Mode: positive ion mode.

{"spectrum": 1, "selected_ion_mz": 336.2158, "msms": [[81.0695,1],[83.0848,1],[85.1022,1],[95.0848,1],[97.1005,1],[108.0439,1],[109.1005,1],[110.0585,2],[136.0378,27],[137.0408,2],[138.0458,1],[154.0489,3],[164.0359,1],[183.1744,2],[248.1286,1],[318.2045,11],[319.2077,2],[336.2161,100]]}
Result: [M+H]+ of C19H29NO4; a weak lead is 5-(dodecanoylamino)-2-hydroxybenzoic acid, CCCCCCCCCCCC(=O)Nc1ccc(O)c(C(=O)O)c1 or something close to it. Likely class: Benzene and substituted derivatives. It comes off at 376 s.
Ranked candidates for C19H29NO4 [M+H]+: 0.64 5-(dodecanoylamino)-2-hydroxybenzoic acid, CCCCCCCCCCCC(=O)Nc1ccc(O)c(C(=O)O)c1; 0.36 not listed

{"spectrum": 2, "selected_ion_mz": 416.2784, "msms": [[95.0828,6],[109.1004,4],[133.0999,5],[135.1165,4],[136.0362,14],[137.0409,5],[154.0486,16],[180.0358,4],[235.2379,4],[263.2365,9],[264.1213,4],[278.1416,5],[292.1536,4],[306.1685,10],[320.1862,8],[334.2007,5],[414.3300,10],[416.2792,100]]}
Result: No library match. No confident formula. By mass alone: 135.1165 C10H15+, 133.0999 C10H13+, 109.1004 C8H13+. It comes off at 436 s.

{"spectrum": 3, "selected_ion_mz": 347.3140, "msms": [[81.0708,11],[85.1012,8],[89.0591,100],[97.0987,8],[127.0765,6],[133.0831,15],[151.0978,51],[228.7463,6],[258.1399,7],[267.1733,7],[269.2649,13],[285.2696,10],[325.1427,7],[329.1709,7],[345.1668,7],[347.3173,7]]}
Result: The ion is C20H43O4+. A better scan would help confirm this. It comes off at 443 s.

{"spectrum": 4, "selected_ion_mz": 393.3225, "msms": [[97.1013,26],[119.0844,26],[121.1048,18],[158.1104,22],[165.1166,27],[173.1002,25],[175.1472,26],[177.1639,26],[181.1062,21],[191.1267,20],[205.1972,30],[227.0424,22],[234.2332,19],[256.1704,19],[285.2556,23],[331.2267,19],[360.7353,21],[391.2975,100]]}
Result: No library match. No confident formula. By mass alone: 119.0844 C9H11+, 97.1013 C7H13+. It comes off at 500 s.

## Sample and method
Organism: Homo sapiens
Mass spectrometer: maXis
Study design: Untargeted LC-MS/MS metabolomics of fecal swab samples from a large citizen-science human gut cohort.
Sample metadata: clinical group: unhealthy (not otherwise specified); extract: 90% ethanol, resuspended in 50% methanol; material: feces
Study: AmericanGut3K dataset
Tags: Fecal
